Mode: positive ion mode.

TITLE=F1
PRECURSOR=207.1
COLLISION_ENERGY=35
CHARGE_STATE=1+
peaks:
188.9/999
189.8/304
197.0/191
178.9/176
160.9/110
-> Best ion formula, uncertain: C12H19N2O+. This spectrum alone may not be enough to confirm it. Elutes at 396 s.

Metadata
Species named by the depositors: Solanum lycopersicum
Acquired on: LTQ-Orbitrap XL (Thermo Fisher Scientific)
Run details: organism: Solanum lycopersicum; ecotype: Micro-Tom; cultivar: Micro-Tom; dev stage: stage 3 fruit; tissue: fruit
Dataset: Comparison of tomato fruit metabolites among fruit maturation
